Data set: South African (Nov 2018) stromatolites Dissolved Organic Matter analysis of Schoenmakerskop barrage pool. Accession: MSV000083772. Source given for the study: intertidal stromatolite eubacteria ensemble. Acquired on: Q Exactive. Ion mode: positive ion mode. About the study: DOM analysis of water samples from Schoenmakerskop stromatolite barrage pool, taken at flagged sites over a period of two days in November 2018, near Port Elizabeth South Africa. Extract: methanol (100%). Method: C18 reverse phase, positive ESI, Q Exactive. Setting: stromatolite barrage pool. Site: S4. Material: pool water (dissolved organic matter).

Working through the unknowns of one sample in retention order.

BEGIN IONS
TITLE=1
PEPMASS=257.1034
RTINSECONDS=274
257.103 100 C13H13N4O2+ (precursor)
186.103 33 C11H12N3+ (C2HNO2 lost)
214.097 18 C12H12N3O+ (HNCO lost)
221.117 7
193.122 6
102.091 5
239.125 5
179.107 5
133.101 3 C10H13+
239.102 3
148.076 3 C9H10NO+
175.112 3
147.117 3
203.106 2
197.117 2
105.070 2 C8H9+
165.091 2
193.086 2
END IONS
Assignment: [M+H]+ of C13H12N4O2; a weak lead is Lumiflavin, Cc1cc2nc3c(O)nc(=O)nc-3n(C)c2cc1C or something close to it. Estimated probability 0.52.
Possible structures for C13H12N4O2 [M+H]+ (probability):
Lumiflavin, Cc1cc2nc3c(O)nc(=O)nc-3n(C)c2cc1C (0.18)
other (0.82)

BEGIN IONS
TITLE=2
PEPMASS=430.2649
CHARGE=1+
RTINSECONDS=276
87.044 100 C4H7O2+
89.060 16 C4H9O2+
133.086 11 C6H13O3+
395.129 5
349.128 5
413.235 5
367.139 4
377.123 4
177.112 3
131.070 3
377.161 3
219.123 3
413.140 3
395.172 3
331.118 2
END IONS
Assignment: Ion C18H40NO10+, likely [M+NH4]+ of C18H36O10; structure open. A better scan would help confirm this. Estimated probability 0.92.
Possible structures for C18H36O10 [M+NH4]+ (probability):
CC(=O)OCCOCCOCCOCCOCCOCCOCCOCCO (in silico) (0.09)
COC(=O)CCOCCOCCOCCOCCOCCOCCOCCO (0.03)
OCCOCCOCCOCCOC=COCCOCCOCCOCCO (in silico) (0.03)
other (0.85)

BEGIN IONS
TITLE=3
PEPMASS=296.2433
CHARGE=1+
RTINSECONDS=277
251.185 100 C12H27O5+ (C2H7N lost)
117.091 96 C6H13O2+
175.133 21
89.060 15 C4H9O2+
133.086 8 C6H13O3+
135.101 5 C6H15O3+
193.143 5 C9H21O4+
99.081 4 C6H11O+
279.122 4
261.111 4
233.174 3
80.054 3
115.075 3
102.068 2
278.178 2
87.044 2
278.105 2
278.143 2
END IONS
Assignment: Tentatively CCOCC(C)OCC(C)OCC(C)OCC(C)O (C14H30O5, [M+NH4]+). Estimated probability 0.61.
Possible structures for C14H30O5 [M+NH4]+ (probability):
CCOCC(C)OCC(C)OCC(C)OCC(C)O (0.61)
2-[2-[2-(2-ethoxypropoxy)propoxy]propoxy]propan-1-ol, CCOC(C)COC(C)COC(C)COC(C)CO (0.06)
other (0.33)

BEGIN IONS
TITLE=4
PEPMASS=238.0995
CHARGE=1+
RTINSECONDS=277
238.099 100 C13H17ClNO+ (precursor)
197.117 16
167.050 14 C9H10ClN+•
139.031 11 C8H8Cl+ (C5H9NO lost)
166.042 9 C9H9ClN+ (C4H8O lost)
87.044 7
131.073 7 C9H9N+•
179.106 5
139.087 4
135.117 3 C10H15+
167.027 3 C9H8ClO+ (C4H9N lost)
220.094 2
107.086 2 C8H11+
184.052 2 C9H11ClNO+ (C4H6 lost)
117.091 2
183.028 2
220.061 2
220.134 2
END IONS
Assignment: Composition C13H17ClNO+; not identified further. Estimated probability 0.99.

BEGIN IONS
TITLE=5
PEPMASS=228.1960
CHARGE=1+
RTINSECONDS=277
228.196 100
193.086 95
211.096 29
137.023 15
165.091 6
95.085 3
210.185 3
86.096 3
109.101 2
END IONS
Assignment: Ion formula probably C13H26NO2+. This spectrum alone may not be enough to confirm it. Some main peaks are unassigned, so the spectrum may be mixed.

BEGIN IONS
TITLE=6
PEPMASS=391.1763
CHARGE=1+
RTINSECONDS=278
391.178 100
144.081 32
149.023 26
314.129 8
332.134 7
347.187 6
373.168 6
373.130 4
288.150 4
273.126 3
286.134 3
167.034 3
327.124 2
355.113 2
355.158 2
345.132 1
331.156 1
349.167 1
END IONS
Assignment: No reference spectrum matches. Ranked ion formulas (unconfirmed): C22H23N4O3+, score 0.49. By mass alone: 144.081 C10H10N+.

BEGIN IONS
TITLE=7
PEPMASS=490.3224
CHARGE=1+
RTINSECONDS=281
103.075 100 C5H11O2+
89.060 79 C4H9O2+
133.086 49 C6H13O3+
147.102 38 C7H15O3+
472.162 22
177.112 19 C8H17O4+
455.127 18
473.143 16
109.065 14 C7H9O+
437.141 13
189.127 12 C13H17O+
473.296 12 C21H45O11+ (NH3 lost)
426.156 11
123.080 11 C8H11O+
87.044 10 C4H7O2+
135.080 10 C9H11O+
391.137 10
454.152 10
END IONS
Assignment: Tentatively COCCOCCOCCOCCOCCOCCOCCOCCOCCOCCO (C21H44O11, [M+NH4]+). Estimated probability 0.63.
Possible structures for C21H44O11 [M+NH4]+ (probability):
COCCOCCOCCOCCOCCOCCOCCOCCOCCOCCO (0.63)
COCCOCCOCCOCCOCC(CO)OCCOCCOCCOCCOC (0.03)
other (0.34)

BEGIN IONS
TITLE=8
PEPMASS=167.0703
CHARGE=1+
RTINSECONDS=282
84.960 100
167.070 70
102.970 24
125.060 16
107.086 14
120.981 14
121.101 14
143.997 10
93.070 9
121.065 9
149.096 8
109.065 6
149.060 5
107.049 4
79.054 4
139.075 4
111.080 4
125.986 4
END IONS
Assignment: Ion C9H11O3+, likely [M+H]+ of C9H10O3; structure open. Some main peaks are unassigned, so the spectrum may be mixed.
